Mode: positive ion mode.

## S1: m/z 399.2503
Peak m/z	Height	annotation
381.183	11
349.312	7
321.279	6
310.311	8
299.162	47	C12H28O6P+ (*OP(=O)(OCCOCCCC)OCCOCCCC)
287.091	7
271.170	6
255.122	7
199.073	100	C6H16O5P+
163.149	5	C12H19+
149.023	5
143.010	15	C2H8O5P+
137.133	5
126.872	4
123.117	9	C9H15+
123.042	5
118.058	11
117.055	24	C5H9O3+
109.101	14	C8H13+
101.096	31	C6H13O+ (*CCOCCCC)
98.984	12	H4O4P+
97.101	9	C7H13+
97.065	5	C6H9O+
95.086	15	C7H11+
83.085	29	C6H11+
81.070	10	C6H9+
78.022	4
Interpretation: Likely Tri(butoxyethyl)phosphate, CCCCOCCOP(=O)(OCCOCCCC)OCCOCCCC (C18H39O7P, [M+H]+). Class: Organic phosphoric acids and derivatives. (p = 0.89). It comes off at 11.0 min.
Chance of each structure for C18H39O7P [M+H]+: 0.89 Tri(butoxyethyl)phosphate, CCCCOCCOP(=O)(OCCOCCCC)OCCOCCCC | 0.11 other

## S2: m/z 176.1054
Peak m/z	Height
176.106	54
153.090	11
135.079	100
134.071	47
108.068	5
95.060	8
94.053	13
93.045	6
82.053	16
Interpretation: Fragments with one fitting formula: 134.071 C7H8N3+. It comes off at 11.1 min.

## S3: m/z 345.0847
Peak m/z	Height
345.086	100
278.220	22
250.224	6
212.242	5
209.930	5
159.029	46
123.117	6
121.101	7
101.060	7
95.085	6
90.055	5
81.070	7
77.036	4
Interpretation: Fragments with one fitting formula: 159.029 C6H7O5+, 123.117 C9H15+, 121.101 C9H13+, 101.060 C5H9O2+, 95.085 C7H11+, 90.055 C3H8NO2+, 81.070 C6H9+. It comes off at 10.8 min.

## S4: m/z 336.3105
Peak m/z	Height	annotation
319.284	24	C18H39O4+ (NH3 lost)
151.096	68	C6H15O4+
133.086	29
107.070	7	C4H11O3+
89.060	100
85.101	20	C6H13+
Interpretation: Likely Triethylene Glycol Monododecyl Ether, CCCCCCCCCCCCOCCOCCOCCO or a close isomer (C18H38O4, [M+NH4]+). Class: Organooxygen compounds. (p = 0.72). It comes off at 10.9 min.
Chance of each structure for C18H38O4 [M+NH4]+: 0.72 Triethylene Glycol Monododecyl Ether, CCCCCCCCCCCCOCCOCCOCCO | 0.06 2-[2-[2-(10-methylundecoxy)ethoxy]ethoxy]ethanol, CC(C)CCCCCCCCCOCCOCCOCCO | 0.05 2-[2-[2-(3-methylundecoxy)ethoxy]ethoxy]ethanol, CCCCCCCCC(C)CCOCCOCCOCCO | 0.04 2-[2-[2-(9-methylundecoxy)ethoxy]ethoxy]ethanol, CCC(C)CCCCCCCCOCCOCCOCCO | 0.03 2-[2-[2-(5-methylundecoxy)ethoxy]ethoxy]ethanol, CCCCCCC(C)CCCCOCCOCCOCCO | 0.10 other

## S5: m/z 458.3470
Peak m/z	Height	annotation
441.321	26	C25H45O6+ (NH3 lost)
315.180	100	C16H27O6+
291.232	21
271.155	4
247.206	20	C17H27O+
227.128	5	C12H19O4+
209.117	22	C12H17O3+
177.112	11
165.091	50	C10H13O2+
147.080	9	C10H11O+
135.080	4	C9H11O+
133.086	61
121.065	71	C8H9O+
93.070	8	C7H9+
89.060	78
85.101	24	C6H13+
Interpretation: Tentatively CCCCCCCCCc1ccc(OCCOCCOCCOCCOCCO)cc1 or a related isomer (C25H44O6, [M+NH4]+). Class: Benzene and substituted derivatives. (p = 0.51). It comes off at 10.7 min.
Chance of each structure for C25H44O6 [M+NH4]+: 0.28 CCCCCCC(C)(C)c1ccc(OCCOCCOCCOCCOCCO)cc1 | 0.14 CCCCCCCCCc1ccc(OCCOCCOCCOCCOCCO)cc1 | 0.58 other

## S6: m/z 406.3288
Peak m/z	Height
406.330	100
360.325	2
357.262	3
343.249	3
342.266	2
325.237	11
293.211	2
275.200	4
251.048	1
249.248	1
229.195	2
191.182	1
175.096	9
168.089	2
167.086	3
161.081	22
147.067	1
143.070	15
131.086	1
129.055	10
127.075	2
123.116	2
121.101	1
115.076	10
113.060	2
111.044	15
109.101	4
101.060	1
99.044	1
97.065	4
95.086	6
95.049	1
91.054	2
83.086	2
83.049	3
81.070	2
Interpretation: Fragments with one fitting formula: 161.081 C7H13O4+, 147.067 C7H7N4+, 143.070 C7H11O3+, 129.055 C6H9O3+, 127.075 C7H11O2+, 123.116 C9H15+, 121.101 C9H13+, 115.076 C6H11O2+, 113.060 C6H9O2+, 111.044 C6H7O2+, 109.101 C8H13+, 101.060 C5H9O2+, 99.044 C5H7O2+, 97.065 C6H9O+, 95.086 C7H11+, 91.054 C7H7+, 83.086 C6H11+, 83.049 C5H7O+, 81.070 C6H9+. It comes off at 11.0 min.

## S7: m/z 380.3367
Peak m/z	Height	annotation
363.310	35	C20H43O5+ (NH3 lost)
195.123	31	C8H19O5+
177.112	9
151.096	6	C6H15O4+
133.086	40
107.070	7	C4H11O3+
89.060	100
85.101	17	C6H13+
Interpretation: Likely 3,6,9,12-Tetraoxatetracosan-1-ol, CCCCCCCCCCCCOCCOCCOCCOCCO or a close isomer (C20H42O5, [M+NH4]+). Class: Organooxygen compounds. (p = 0.83). It comes off at 10.9 min.
Chance of each structure for C20H42O5 [M+NH4]+: 0.83 3,6,9,12-Tetraoxatetracosan-1-ol, CCCCCCCCCCCCOCCOCCOCCOCCO | 0.06 2-[2-[2-[2-(3-methylundecoxy)ethoxy]ethoxy]ethoxy]ethanol, CCCCCCCCC(C)CCOCCOCCOCCOCCO | 0.11 other

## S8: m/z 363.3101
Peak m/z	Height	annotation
251.047	100
233.036	4
195.123	16	C8H19O5+
177.112	5
153.070	5
151.097	4	C6H15O4+
133.086	34
107.070	5	C4H11O3+
89.060	78
85.101	14	C6H13+
Interpretation: Composition C20H43O5+; not identified further. Class: Organooxygen compounds. (p = 0.99). It comes off at 10.9 min.

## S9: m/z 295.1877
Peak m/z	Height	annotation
295.188	100	C15H28NaO4+ (precursor)
277.216	7
263.200	9
263.143	7
249.221	5
239.164	4	C14H23O3+ (CH5NaO lost)
237.110	4	C11H18NaO4+ (C4H10 lost)
235.205	3
231.101	3
219.057	6
217.195	6
207.099	3	C10H16NaO3+ (C5H12O lost)
179.143	3	C12H19O+
161.132	5	C12H17+
158.964	8
151.111	3	C10H15O+
147.117	5	C11H15+
141.127	3	C9H17O+
137.096	4	C9H13O+
133.101	5	C10H13+
127.015	19
123.117	3	C9H15+
121.101	5	C9H13+
119.085	4	C9H11+
109.101	4	C8H13+
109.065	4	C7H9O+
107.086	6	C8H11+
105.070	3	C8H9+
98.984	22
97.101	5	C7H13+
97.064	4	C6H9O+
95.086	7	C7H11+
93.070	4	C7H9+
90.977	23
83.086	4	C6H11+
81.070	8	C6H9+
Interpretation: Best ion formula, uncertain: C15H28NaO4+. This ion alone may not settle the call. (p = 0.80). It comes off at 10.7 min.

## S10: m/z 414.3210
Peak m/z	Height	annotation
397.295	10	C23H41O5+ (NH3 lost)
291.232	6
271.154	100	C14H23O5+
247.206	6
209.117	10	C12H17O3+
177.112	6
165.091	42	C10H13O2+
147.080	6	C10H11O+
133.086	24
121.065	63	C8H9O+
93.070	6	C7H9+
89.060	47
85.101	19	C6H13+
Interpretation: Likely formula C23H40O5 ([M+NH4]+, ion C23H44NO5+). (p = 1.00). It comes off at 10.7 min.
Chance of each structure for C23H40O5 [M+NH4]+: 0.30 CCCCCCC(C)(C)c1ccc(OCCOCCOCCOCCO)cc1 | 0.70 other

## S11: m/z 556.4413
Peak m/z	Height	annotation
539.417	8	C28H59O9+ (NH3 lost)
371.225	5
301.274	4	C18H37O3+
257.247	7	C16H33O2+
177.112	17	C8H17O4+
133.086	49	C6H13O3+
117.091	6	C6H13O2+
97.101	4	C7H13+
89.060	100	C4H9O2+
87.044	4	C4H7O2+
85.101	17	C6H13+
Interpretation: Tentatively Octaethylene glycol monododecyl ether, CCCCCCCCCCCCOCCOCCOCCOCCOCCOCCOCCOCCO or a related isomer (C28H58O9, [M+NH4]+). Class: Organooxygen compounds. (p = 0.58). It comes off at 10.9 min.
Chance of each structure for C28H58O9 [M+NH4]+: 0.58 Octaethylene glycol monododecyl ether, CCCCCCCCCCCCOCCOCCOCCOCCOCCOCCOCCOCCO | 0.42 other

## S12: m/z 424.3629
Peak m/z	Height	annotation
407.337	18	C22H47O6+ (NH3 lost)
267.180	8	C12H27O6+
239.150	22	C10H23O6+
209.138	8	C9H21O5+
203.128	7	C10H19O4+
191.128	6	C9H19O4+
177.112	6
168.114	5
151.096	20	C6H15O4+
149.133	6	C11H17+
141.164	9	C10H21+
137.132	7	C10H17+
133.086	60
123.117	4	C9H15+
121.101	6	C9H13+
117.091	12	C6H13O2+
111.117	5	C8H15+
109.101	9	C8H13+
107.085	8	C8H11+
107.070	4	C4H11O3+
101.096	4	C6H13O+
99.117	10	C7H15+
97.101	7	C7H13+
95.086	13	C7H11+
89.060	100
85.101	82	C6H13+
83.086	9	C6H11+
81.070	7	C6H9+
Interpretation: Likely Laureth-5, CCCCCCCCCCCCOCCOCCOCCOCCOCCO or a close isomer (C22H46O6, [M+NH4]+). Class: Organooxygen compounds. (p = 0.77). It comes off at 10.9 min.
Chance of each structure for C22H46O6 [M+NH4]+: 0.77 Laureth-5, CCCCCCCCCCCCOCCOCCOCCOCCOCCO | 0.23 other

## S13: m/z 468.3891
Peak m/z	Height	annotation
451.362	14	C24H51O7+ (NH3 lost)
302.059	4
283.176	15	C12H27O7+
257.247	6	C16H33O2+
195.123	6	C8H19O5+
177.112	13
133.086	48
117.091	4	C6H13O2+
99.117	4	C7H15+
89.060	100
85.101	27	C6H13+
Interpretation: Likely formula C24H50O7 ([M+NH4]+, ion C24H54NO7+). Class: Organooxygen compounds. (p = 0.81). It comes off at 10.9 min.
Chance of each structure for C24H50O7 [M+NH4]+: 0.38 Hexaethylene glycol monododecyl ether, CCCCCCCCCCCCOCCOCCOCCOCCOCCOCCO | 0.05 CCCCCCCCCCC(C)OCCOCCOCCOCCOCCOCCO (in silico) | 0.57 other

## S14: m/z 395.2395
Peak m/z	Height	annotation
395.240	100	C20H36NaO6+ (precursor)
311.274	1
297.258	3
255.211	3	C19H27+
241.196	1	C18H25+
227.179	1	C17H23+
225.109	1	C10H18NaO4+
215.179	1	C16H23+
213.164	1	C16H21+
203.179	1	C15H23+
201.164	2	C15H21+
196.169	2
189.163	1	C14H21+
187.148	2	C14H19+
175.149	1	C13H19+
173.133	2	C13H17+
163.148	1	C12H19+
161.132	3	C12H17+
159.117	3	C12H15+
149.133	2	C11H17+
147.117	5	C11H15+
145.101	1	C11H13+
135.117	3	C10H15+
133.101	2	C10H13+
123.117	1	C9H15+
121.101	2	C9H13+
119.086	1	C9H11+
109.101	3	C8H13+
107.085	2	C8H11+
105.070	1	C8H9+
97.101	2	C7H13+
95.086	4	C7H11+
93.070	2	C7H9+
85.101	1	C6H13+
83.086	14	C6H11+
81.070	5	C6H9+
Interpretation: Likely formula C20H36O6 ([M+Na]+, ion C20H36NaO6+). A better scan would help confirm this. (p = 0.73). It comes off at 10.8 min.

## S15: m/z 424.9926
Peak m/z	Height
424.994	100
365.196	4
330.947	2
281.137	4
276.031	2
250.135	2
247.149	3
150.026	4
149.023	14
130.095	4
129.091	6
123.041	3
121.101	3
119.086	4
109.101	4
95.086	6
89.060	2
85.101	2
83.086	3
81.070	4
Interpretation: Fragments with one fitting formula: 129.091 C7H13O2+, 121.101 C9H13+, 119.086 C9H11+, 109.101 C8H13+, 95.086 C7H11+, 89.060 C4H9O2+, 85.101 C6H13+, 83.086 C6H11+, 81.070 C6H9+. It comes off at 11.0 min.

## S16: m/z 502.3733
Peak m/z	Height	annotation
485.347	33	C27H49O7+ (NH3 lost)
439.295	5
359.206	50	C18H31O7+
291.232	38
247.230	4
247.206	19	C17H27O+
209.118	12	C12H17O3+
177.112	21
167.108	5
165.091	43	C10H13O2+
163.112	8	C11H15O+
149.096	8	C10H13O+
147.081	15	C10H11O+
135.080	5	C9H11O+
133.086	54
123.080	6	C8H11O+
121.101	6	C9H13+
121.065	60	C8H9O+
109.101	8	C8H13+
107.085	5	C8H11+
97.065	4	C6H9O+
93.070	10	C7H9+
91.054	5	C7H7+
89.060	100
87.044	4	C4H7O2+
85.101	26	C6H13+
Interpretation: Tentatively CCCCCCCCCc1ccc(OCCOCCOCCOCCOCCOCCO)cc1 or a related isomer (C27H48O7, [M+NH4]+). Class: Benzene and substituted derivatives. (p = 0.51). It comes off at 10.7 min.
Chance of each structure for C27H48O7 [M+NH4]+: 0.21 CCCCCCC(C)(C)c1ccc(OCCOCCOCCOCCOCCOCCO)cc1 | 0.14 CCCCCCCCCc1ccc(OCCOCCOCCOCCOCCOCCO)cc1 | 0.65 other

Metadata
Source given for the study: environmental samples
Mass spectrometer: Q Exactive
Sample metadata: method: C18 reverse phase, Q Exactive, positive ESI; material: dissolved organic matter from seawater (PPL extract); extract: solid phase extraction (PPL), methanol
Dataset: Lab ETNP 2017 and 2018
